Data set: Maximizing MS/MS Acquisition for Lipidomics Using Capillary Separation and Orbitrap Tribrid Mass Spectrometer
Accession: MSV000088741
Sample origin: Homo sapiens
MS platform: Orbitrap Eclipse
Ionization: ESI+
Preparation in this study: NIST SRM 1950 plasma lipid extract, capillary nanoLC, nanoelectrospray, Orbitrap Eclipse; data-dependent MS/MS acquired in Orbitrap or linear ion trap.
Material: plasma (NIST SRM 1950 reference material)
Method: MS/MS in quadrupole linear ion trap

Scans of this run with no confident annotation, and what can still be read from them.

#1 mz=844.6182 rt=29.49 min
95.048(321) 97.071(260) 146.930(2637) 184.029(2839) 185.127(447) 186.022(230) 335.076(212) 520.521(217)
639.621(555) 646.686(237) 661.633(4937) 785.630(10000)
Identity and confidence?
Tentative composition C48H88NNaO7P+. A better scan would help confirm this.

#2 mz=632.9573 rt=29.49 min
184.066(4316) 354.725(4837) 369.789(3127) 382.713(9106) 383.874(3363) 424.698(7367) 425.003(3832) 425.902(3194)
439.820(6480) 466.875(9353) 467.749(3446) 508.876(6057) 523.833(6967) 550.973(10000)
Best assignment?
Likely inorganic or metal-containing ion. Confidence 0.65.

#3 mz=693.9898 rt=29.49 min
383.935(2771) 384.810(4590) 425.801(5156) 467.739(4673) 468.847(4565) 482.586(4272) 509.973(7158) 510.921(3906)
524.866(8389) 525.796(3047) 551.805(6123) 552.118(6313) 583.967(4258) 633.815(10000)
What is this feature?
Likely inorganic or metal-containing ion. Confidence 0.65.

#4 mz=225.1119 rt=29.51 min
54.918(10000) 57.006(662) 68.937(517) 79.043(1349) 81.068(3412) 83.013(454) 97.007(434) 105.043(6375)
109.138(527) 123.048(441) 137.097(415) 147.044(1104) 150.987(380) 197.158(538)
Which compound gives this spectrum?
The ion is C12H17O4+. A better scan would help confirm this.

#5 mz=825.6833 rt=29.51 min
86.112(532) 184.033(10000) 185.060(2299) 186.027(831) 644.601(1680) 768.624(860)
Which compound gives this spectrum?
The ion is C48H94N2O6P+. A better scan would help confirm this. Much of the strong signal is not assigned to this ion.

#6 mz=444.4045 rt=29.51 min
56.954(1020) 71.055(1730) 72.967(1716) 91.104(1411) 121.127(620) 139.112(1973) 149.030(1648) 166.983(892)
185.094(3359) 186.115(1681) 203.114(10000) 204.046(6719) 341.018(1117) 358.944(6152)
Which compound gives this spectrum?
Tentative composition C26H54NO4+. Much of the strong signal is not assigned to this ion.

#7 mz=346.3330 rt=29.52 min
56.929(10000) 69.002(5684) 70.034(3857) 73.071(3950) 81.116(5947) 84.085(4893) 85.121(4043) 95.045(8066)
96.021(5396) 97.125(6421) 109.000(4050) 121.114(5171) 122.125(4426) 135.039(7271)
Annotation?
No confident match or formula.

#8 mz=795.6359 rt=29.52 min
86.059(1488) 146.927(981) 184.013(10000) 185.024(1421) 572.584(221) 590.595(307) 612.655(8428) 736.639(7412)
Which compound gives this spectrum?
Probably SM 39:1;O2, C44H89N2O6P, as [M+Na]+. This ion alone may not settle the call. Confidence 0.83.
Assigned peaks: 86.059 C4H8NO+; 184.013 C5H8NNaO3P+

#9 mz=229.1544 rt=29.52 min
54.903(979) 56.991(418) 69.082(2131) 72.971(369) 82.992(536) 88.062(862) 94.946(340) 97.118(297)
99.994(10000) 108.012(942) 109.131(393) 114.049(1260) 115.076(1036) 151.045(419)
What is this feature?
Tentative composition C11H21N2O3+. A better scan would help confirm this. Much of the strong signal is not assigned to this ion.

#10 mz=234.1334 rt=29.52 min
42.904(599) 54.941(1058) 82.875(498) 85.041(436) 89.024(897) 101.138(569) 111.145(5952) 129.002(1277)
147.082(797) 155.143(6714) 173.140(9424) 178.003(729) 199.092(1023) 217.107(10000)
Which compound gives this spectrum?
Tentative composition C10H20NO5+. Confidence 0.81.
Assigned peaks: 89.024 C3H5O3+; 217.107 C10H17O5+ (loss of NH3)

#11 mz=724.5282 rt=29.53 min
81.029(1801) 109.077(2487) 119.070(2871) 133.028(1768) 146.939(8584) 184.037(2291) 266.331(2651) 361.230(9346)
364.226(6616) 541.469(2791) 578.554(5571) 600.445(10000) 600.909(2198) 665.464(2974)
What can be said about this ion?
Tentative composition C41H75NO7P+. A better scan would help confirm this.

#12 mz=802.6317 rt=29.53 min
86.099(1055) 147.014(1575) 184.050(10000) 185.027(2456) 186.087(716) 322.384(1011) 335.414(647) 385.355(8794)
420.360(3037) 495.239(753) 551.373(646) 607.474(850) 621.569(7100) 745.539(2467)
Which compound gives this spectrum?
The ion is C45H89NO8P+. A better scan would help confirm this. Confidence 0.94.

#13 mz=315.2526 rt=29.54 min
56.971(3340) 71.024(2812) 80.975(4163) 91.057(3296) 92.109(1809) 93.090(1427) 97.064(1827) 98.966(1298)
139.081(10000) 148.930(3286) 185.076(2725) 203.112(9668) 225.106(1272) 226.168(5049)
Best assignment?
The ion is C18H35O4+. A better scan would help confirm this. Much of the strong signal is not assigned to this ion.

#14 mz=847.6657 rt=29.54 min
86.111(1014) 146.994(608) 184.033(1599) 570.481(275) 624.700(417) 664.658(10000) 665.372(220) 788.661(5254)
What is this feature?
Likely formula C48H93N2O6P ([M+Na]+, ion C48H93N2NaO6P+). Class: Sphingolipids. A better scan would help confirm this. Confidence 0.84.
Assigned peaks: 146.994 C3H4N2O3P+; 664.658 C43H86NO3+

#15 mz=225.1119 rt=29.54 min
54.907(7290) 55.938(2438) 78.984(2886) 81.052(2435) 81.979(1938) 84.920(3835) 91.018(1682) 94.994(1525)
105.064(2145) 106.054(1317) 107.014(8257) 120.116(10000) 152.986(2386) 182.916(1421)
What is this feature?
The ion is C12H17O4+. A better scan would help confirm this. Much of the strong signal is not assigned to this ion.

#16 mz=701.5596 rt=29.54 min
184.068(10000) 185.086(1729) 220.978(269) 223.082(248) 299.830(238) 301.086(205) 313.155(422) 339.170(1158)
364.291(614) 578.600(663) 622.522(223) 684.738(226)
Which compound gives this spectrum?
Tentative composition C39H78N2O6P+.

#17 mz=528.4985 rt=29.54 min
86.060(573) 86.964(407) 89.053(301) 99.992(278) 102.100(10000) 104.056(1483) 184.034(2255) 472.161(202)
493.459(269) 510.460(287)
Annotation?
Tentative composition C32H66NO4+. Much of the strong signal is not assigned to this ion.

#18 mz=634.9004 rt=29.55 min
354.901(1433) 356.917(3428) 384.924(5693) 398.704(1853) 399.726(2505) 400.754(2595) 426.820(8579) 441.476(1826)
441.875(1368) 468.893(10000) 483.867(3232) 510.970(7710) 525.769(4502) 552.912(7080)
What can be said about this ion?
Likely inorganic or metal-containing ion. Confidence 0.65.

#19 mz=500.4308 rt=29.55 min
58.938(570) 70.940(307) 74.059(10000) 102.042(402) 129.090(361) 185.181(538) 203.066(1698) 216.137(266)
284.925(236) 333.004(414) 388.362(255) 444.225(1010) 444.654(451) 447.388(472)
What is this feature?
Tentative composition C29H58NO5+. Confidence 0.51.
Assigned peaks: 74.059 C3H8NO+

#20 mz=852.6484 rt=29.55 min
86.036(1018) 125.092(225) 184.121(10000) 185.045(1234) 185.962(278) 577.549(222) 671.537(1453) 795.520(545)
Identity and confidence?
Tentative composition C49H91NO8P+. A better scan would help confirm this. Much of the strong signal is not assigned to this ion.

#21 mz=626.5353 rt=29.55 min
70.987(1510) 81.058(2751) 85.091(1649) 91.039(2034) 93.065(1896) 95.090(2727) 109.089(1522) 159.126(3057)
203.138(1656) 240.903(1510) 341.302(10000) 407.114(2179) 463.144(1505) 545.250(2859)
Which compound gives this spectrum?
Unassigned.

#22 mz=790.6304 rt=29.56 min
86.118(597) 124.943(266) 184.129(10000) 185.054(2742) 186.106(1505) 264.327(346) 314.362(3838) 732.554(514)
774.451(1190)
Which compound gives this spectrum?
Tentative composition C44H89NO8P+. Much of the strong signal is not assigned to this ion.

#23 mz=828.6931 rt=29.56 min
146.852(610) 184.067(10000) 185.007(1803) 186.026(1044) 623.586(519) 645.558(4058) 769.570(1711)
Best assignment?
Tentative composition C47H95N3O6P+. This ion alone may not settle the call. Much of the strong signal is not assigned to this ion.

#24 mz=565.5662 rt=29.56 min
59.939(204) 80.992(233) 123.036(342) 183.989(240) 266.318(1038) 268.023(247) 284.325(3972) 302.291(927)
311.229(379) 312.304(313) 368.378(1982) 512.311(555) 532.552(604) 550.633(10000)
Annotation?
The ion is C36H73N2O2+. A better scan would help confirm this. Much of the strong signal is not assigned to this ion.

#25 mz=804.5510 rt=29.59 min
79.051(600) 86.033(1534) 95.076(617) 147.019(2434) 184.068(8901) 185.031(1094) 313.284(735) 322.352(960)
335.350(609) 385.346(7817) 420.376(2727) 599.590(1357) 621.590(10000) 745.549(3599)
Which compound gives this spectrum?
Tentative composition C46H79NO8P+. A better scan would help confirm this.

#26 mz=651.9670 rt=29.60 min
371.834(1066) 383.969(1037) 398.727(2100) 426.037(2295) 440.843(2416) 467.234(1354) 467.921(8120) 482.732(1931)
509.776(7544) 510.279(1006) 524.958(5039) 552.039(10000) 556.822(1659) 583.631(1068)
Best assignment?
Likely inorganic or metal-containing ion. Confidence 0.65.

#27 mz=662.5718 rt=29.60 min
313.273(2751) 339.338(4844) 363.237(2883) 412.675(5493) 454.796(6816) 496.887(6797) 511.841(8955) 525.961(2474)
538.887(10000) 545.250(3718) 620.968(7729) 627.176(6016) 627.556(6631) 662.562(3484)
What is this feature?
Tentative composition C41H76NO5+. Much of the strong signal is not assigned to this ion.

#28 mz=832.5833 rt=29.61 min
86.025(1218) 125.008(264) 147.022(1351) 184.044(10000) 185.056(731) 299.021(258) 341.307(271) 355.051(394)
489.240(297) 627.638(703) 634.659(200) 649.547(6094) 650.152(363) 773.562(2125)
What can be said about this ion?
Tentative composition C48H83NO8P+. A better scan would help confirm this.

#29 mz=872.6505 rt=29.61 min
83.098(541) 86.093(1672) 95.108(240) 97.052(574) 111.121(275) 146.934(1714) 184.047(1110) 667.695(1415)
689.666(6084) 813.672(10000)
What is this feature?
The ion is C50H92NNaO7P+. A better scan would help confirm this. Much of the strong signal is not assigned to this ion.
